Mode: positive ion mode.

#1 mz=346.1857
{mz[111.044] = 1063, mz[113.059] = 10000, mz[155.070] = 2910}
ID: Ion C16H28NO7+, likely [M+NH4]+ of C16H24O7; structure open. Retention time: 3.4 min.
Fragment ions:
111.044 C6H7O2+
113.059 C6H9O2+
155.070 C8H11O3+

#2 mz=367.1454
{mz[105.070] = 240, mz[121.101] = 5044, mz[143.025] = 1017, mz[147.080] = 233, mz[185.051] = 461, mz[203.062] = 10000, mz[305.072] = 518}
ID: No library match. Candidate ion formulas, none certain: C21H20FN2O3+ (100% of fragment height). Small ions: 121.101 C9H13+. Retention time: 3.5 min.

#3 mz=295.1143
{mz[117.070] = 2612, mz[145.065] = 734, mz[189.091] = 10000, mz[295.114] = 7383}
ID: Tentative composition C13H20NaO6+. This ion alone may not settle the call. Retention time: 3.5 min.
Fragment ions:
117.070 C9H9+
145.065 C10H9O+
189.091 C12H13O2+
295.114 C13H20NaO6+ (precursor)

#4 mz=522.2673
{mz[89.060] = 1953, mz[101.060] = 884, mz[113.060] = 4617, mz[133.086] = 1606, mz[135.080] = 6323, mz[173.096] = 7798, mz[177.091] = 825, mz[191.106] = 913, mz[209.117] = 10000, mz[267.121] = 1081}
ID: Tentative composition C27H40NO9+. Retention time: 3.5 min.
Fragment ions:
89.060 C4H9O2+
101.060 C5H9O2+
113.060 C6H9O2+
133.086 C6H13O3+
135.080 C9H11O+
173.096 C12H13O+
177.091 C11H13O2+
191.106 C12H15O2+
209.117 C12H17O3+
267.121 C14H19O5+

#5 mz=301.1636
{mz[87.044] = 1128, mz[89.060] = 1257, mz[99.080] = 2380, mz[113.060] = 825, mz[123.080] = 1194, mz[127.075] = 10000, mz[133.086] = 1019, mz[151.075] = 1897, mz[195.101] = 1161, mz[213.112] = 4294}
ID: Tentative composition C15H25O6+. This ion alone may not settle the call. Retention time: 3.5 min.
Fragment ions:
87.044 C4H7O2+
89.060 C4H9O2+
99.080 C6H11O+
113.060 C6H9O2+
123.080 C8H11O+
127.075 C7H11O2+
133.086 C6H13O3+
151.075 C9H11O2+
195.101 C11H15O3+
213.112 C11H17O4+ loss of C4H8O2

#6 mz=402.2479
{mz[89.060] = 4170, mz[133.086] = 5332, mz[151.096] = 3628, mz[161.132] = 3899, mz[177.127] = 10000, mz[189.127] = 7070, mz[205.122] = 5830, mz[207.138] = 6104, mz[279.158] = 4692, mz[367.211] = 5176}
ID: Tentative composition C20H36NO7+. Retention time: 3.5 min.
Fragment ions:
89.060 C4H9O2+
133.086 C6H13O3+
151.096 C6H15O4+
161.132 C12H17+
177.127 C12H17O+
189.127 C13H17O+
205.122 C13H17O2+
207.138 C13H19O2+
367.211 C20H31O6+ loss of H2O + NH3

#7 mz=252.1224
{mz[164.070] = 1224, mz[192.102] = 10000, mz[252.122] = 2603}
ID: Ion C13H18NO4+, likely [M+H]+ of C13H17NO4; structure open. Retention time: 3.5 min.
Fragment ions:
164.070 C9H10NO2+ loss of C4H8O2
192.102 C11H14NO2+ loss of C2H4O2
252.122 C13H18NO4+ (precursor)

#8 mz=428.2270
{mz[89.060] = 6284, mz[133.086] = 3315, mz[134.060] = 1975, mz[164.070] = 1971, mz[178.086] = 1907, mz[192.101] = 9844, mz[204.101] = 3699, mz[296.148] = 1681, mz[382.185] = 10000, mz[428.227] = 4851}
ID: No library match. Candidate ion formulas, none certain: C21H34NO8+ (100% of fragment height). Assuming C21H34NO8+: fragments: 382.185 C19H28NO7+, 296.148 C15H22NO5+, 204.101 C12H14NO2+, 192.101 C11H14NO2+, 178.086 C10H12NO2+, 164.070 C9H10NO2+, 133.086 C6H13O3+, 89.060 C4H9O2+. Losses from the precursor: C2H6O to 382.185. Retention time: 3.6 min.

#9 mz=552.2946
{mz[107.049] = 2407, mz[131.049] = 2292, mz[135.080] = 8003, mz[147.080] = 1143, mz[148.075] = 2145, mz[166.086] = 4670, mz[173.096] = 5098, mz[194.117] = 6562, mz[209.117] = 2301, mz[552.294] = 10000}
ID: Tentative composition C32H42NO7+. Retention time: 3.6 min.
Fragment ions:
107.049 C7H7O+
131.049 C9H7O+
135.080 C9H11O+
147.080 C10H11O+
148.075 C9H10NO+
166.086 C9H12NO2+
173.096 C12H13O+
194.117 C11H16NO2+
209.117 C12H17O3+
552.294 C32H42NO7+ (precursor)
Structure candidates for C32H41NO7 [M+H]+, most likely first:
CCN(CC)c1ccc(C(=O)OCC(O)COc2ccc(C(C)(C)c3ccc(OCC(O)CO)cc3)cc2)cc1 (in silico) 0.12
something else 0.88

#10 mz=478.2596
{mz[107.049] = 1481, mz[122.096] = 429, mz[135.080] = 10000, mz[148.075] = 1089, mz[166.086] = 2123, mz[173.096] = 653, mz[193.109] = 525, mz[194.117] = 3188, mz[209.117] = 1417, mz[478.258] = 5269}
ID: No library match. Candidate ion formulas, none certain: C29H36NO5+ (100% of fragment height). Small ions: 135.080 C9H11O+, 107.049 C7H7O+. Retention time: 3.6 min.

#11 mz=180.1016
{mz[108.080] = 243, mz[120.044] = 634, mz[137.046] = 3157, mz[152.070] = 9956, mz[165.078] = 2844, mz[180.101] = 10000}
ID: [M+H]+ of C10H13NO2; best candidate, uncertain: ethyl 4-(methylamino)benzoate, CCOC(=O)c1ccc(NC)cc1. Likely class: Benzene and substituted derivatives. Retention time: 3.6 min.
Fragment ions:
120.044 C7H6NO+ loss of C3H8O
137.046 C7H7NO2+•
152.070 C8H10NO2+ loss of C2H4
165.078 C9H11NO2+•
180.101 C10H14NO2+ (precursor)
Structure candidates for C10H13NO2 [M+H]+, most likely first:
ethyl 4-(methylamino)benzoate, CCOC(=O)c1ccc(NC)cc1 0.54
something else 0.46

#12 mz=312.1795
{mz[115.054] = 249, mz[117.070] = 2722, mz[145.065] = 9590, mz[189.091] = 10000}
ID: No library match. Candidate ion formulas, none certain: C16H26NO5+ (67% of fragment height). Small ions: 117.070 C9H9+. Retention time: 3.6 min.

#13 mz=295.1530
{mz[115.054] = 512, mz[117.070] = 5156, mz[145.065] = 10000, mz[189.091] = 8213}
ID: Tentative composition C16H23O5+. Retention time: 3.6 min.
Fragment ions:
115.054 C9H7+
117.070 C9H9+
145.065 C10H9O+
189.091 C12H13O2+

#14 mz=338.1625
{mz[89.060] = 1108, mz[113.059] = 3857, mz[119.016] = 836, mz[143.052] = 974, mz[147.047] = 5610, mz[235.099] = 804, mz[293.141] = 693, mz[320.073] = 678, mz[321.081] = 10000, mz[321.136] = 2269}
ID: Ion C14H28NO6S+, likely [M+NH4]+ of C14H24O6S; structure open. Retention time: 3.6 min.
Fragment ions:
89.060 C4H9O2+
113.059 C6H9O2+
119.016 C4H7O2S+
143.052 C7H11OS+
147.047 C6H11O2S+
235.099 C10H19O4S+
293.141 C13H25O5S+ loss of CH3NO
321.136 C14H25O6S+ loss of NH3

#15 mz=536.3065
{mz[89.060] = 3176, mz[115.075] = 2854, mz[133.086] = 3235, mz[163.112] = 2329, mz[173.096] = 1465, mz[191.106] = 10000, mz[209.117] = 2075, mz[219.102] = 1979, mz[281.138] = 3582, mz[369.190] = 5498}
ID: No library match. No confident formula. Small ions: 163.112 C11H15O+, 133.086 C6H13O3+, 115.075 C6H11O2+, 89.060 C4H9O2+. Retention time: 3.6 min.

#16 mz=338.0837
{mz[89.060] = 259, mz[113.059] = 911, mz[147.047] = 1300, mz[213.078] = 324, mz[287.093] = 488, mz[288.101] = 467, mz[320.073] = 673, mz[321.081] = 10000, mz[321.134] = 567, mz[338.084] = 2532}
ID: Tentative composition C19H16NO3S+. Retention time: 3.7 min.
Fragment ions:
113.059 C6H9O2+
288.101 C19H14NO2+ loss of H2OS
320.073 C19H14NO2S+ loss of H2O
321.081 C19H15NO2S+•
338.084 C19H16NO3S+ (precursor)

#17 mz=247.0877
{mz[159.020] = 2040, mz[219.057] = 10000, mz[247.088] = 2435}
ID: [M+H]+ of C14H15O2P; best candidate, uncertain: ethyl diphenylphosphinate, CCOP(=O)(c1ccccc1)c1ccccc1. Likely class: Benzene and substituted derivatives. Retention time: 3.7 min.
Fragment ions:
219.057 C12H12O2P+ loss of C2H4
247.088 C14H16O2P+ (precursor)
Structure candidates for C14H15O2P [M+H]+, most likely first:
ethyl diphenylphosphinate, CCOP(=O)(c1ccccc1)c1ccccc1 0.54
something else 0.46

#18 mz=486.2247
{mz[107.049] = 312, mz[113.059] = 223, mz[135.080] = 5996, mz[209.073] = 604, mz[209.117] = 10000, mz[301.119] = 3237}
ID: Tentative composition C24H37ClNO7+. Retention time: 3.7 min.
Fragment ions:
135.080 C9H11O+
209.073 C12H14ClO+
209.117 C12H17O3+
301.119 C15H22ClO4+

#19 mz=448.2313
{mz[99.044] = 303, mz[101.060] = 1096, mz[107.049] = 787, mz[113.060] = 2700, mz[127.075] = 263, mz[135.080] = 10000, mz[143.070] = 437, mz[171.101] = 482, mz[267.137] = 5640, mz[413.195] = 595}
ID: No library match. Candidate ion formulas, none certain: C24H34NO7+ (95% of fragment height). Small ions: 135.080 C9H11O+, 113.060 C6H9O2+, 107.049 C7H7O+, 101.060 C5H9O2+. Retention time: 3.8 min.

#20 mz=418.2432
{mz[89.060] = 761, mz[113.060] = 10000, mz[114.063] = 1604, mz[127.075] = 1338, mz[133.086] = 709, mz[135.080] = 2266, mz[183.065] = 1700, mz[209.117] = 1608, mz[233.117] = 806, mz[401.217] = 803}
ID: Tentative composition C20H36NO8+. Retention time: 3.8 min.
Fragment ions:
89.060 C4H9O2+
113.060 C6H9O2+
127.075 C7H11O2+
133.086 C6H13O3+
135.080 C9H11O+
183.065 C9H11O4+
209.117 C12H17O3+
401.217 C20H33O8+ loss of NH3

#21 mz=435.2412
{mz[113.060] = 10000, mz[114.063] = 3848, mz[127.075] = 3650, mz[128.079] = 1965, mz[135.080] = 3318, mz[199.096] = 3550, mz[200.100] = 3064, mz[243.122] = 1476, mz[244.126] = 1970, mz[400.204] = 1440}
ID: Ion C20H36NO9+, likely [M+NH4]+ of C20H32O9; structure open. What was isolated is the M+1 isotope of that ion. Retention time: 3.8 min.

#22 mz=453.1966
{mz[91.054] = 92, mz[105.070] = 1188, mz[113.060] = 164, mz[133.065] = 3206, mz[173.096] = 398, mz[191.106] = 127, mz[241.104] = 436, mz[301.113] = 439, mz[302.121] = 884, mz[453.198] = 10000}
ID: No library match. No confident formula. Small ions: 113.060 C6H9O2+, 105.070 C8H9+. Retention time: 3.8 min.

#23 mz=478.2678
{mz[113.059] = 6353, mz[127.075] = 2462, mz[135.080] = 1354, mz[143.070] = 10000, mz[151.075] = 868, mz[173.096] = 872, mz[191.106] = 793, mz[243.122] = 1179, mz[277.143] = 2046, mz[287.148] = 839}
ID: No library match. No confident formula. Small ions: 143.070 C7H11O3+, 135.080 C9H11O+, 127.075 C7H11O2+, 113.059 C6H9O2+. Retention time: 3.9 min.

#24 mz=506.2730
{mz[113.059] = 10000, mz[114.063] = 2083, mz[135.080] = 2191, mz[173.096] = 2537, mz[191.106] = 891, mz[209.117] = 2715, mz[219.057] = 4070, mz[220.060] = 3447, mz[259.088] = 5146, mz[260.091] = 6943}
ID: Composition C27H40NO8+; not identified further. Likely class: Benzene and substituted derivatives. A better scan would help confirm this. Retention time: 3.9 min.
Fragment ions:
113.059 C6H9O2+
135.080 C9H11O+
173.096 C12H13O+
191.106 C12H15O2+
209.117 C12H17O3+
220.060 C11H10NO4+
260.091 C14H14NO4+

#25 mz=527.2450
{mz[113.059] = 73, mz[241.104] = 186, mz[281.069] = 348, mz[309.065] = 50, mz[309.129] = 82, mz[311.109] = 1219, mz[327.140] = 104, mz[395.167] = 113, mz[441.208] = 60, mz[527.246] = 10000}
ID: Ion C24H40NaO11+, likely [M+Na]+ of C24H40O11; structure open. This ion alone may not settle the call. Retention time: 3.9 min.
Fragment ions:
113.059 C6H9O2+
241.104 C10H18NaO5+
309.129 C14H22NaO6+
311.109 C13H20NaO7+
327.140 C14H24NaO7+
395.167 C18H28NaO8+
441.208 C20H34NaO9+ loss of C4H6O2
527.246 C24H40NaO11+ (precursor)

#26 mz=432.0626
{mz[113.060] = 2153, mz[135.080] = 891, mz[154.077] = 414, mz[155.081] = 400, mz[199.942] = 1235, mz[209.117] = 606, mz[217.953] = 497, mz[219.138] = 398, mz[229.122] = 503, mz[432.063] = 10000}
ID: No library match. No confident formula. Small ions: 135.080 C9H11O+, 113.060 C6H9O2+. Retention time: 3.9 min.

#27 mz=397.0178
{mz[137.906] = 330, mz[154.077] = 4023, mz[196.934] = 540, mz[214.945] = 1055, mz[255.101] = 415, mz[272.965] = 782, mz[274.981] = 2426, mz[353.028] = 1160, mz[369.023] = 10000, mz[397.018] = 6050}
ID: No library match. Candidate ion formulas, none certain: C19H14BrN2O3+ (89% of fragment height). Losses from the precursor: CO to 369.023, CO2 to 353.028. Retention time: 4.0 min.

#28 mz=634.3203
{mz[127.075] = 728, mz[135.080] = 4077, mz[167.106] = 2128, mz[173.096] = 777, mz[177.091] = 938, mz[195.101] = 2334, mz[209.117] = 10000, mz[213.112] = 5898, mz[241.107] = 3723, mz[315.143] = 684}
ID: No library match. Candidate ion formulas, none certain: C33H48NO11+ (100% of fragment height). The first would be C33H44O11 as [M+NH4]+. Assuming C33H48NO11+: assigned ions: 315.143 C15H23O7+, 241.107 C12H17O5+, 213.112 C11H17O4+, 209.117 C12H17O3+, 195.101 C11H15O3+, 177.091 C11H13O2+, 173.096 C12H13O+, 167.106 C10H15O2+, 135.080 C9H11O+, 127.075 C7H11O2+. Retention time: 4.0 min.

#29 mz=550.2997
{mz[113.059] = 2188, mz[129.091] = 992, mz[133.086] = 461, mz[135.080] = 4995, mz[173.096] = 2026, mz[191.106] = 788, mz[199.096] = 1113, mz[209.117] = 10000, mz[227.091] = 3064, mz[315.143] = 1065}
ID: Tentative composition C29H44NO9+. Retention time: 4.0 min.
Fragment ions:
113.059 C6H9O2+
129.091 C7H13O2+
133.086 C6H13O3+
135.080 C9H11O+
173.096 C12H13O+
191.106 C12H15O2+
199.096 C10H15O4+
209.117 C12H17O3+
227.091 C11H15O5+
315.143 C15H23O7+

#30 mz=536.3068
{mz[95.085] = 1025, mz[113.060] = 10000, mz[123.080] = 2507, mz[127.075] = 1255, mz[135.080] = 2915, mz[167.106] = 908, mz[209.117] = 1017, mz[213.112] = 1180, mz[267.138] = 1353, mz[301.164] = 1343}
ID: Ion C25H46NO11+, likely [M+NH4]+ of C25H42O11; structure open. Retention time: 4.1 min.
Fragment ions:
95.085 C7H11+
113.060 C6H9O2+
123.080 C8H11O+
127.075 C7H11O2+
135.080 C9H11O+
167.106 C10H15O2+
209.117 C12H17O3+
213.112 C11H17O4+
267.138 C18H19O2+
301.164 C15H25O6+

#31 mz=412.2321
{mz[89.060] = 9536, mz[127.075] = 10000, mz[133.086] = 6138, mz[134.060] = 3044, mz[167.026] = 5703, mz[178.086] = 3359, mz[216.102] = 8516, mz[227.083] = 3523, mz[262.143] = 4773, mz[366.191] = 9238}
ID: Ion C21H34NO7+, likely [M+H]+ of C21H33NO7; structure open. Retention time: 4.1 min.
Fragment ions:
89.060 C4H9O2+
127.075 C7H11O2+
133.086 C6H13O3+
134.060 C8H8NO+
178.086 C10H12NO2+
216.102 C13H14NO2+
262.143 C15H20NO3+
366.191 C19H28NO6+ loss of C2H6O

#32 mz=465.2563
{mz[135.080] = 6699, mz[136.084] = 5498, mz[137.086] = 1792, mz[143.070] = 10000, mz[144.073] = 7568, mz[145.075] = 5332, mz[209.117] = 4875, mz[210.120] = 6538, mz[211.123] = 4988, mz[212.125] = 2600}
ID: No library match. No confident formula. Small ions: 143.070 C7H11O3+, 135.080 C9H11O+. Retention time: 4.1 min.

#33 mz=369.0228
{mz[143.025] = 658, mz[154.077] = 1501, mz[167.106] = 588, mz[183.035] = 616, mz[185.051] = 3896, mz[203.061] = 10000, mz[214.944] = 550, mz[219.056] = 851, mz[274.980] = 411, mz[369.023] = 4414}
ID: Reads as inorganic or metal-containing ion. A better scan would help confirm this. Retention time: 4.1 min.

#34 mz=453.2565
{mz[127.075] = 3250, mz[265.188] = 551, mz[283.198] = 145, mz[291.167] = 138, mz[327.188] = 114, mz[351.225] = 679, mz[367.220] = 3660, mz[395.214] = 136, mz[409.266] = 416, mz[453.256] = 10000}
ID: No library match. No confident formula. Losses from the precursor: CO2 to 409.266. Small ions: 127.075 C7H11O2+. Retention time: 4.1 min.

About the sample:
Sample origin: Homo sapiens
Instrument: Q Exactive
Preparation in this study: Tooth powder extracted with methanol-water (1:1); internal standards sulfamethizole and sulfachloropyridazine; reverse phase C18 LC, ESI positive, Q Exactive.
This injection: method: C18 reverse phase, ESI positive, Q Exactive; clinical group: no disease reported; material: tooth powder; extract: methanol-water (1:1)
Study: phase2 1000 teeth
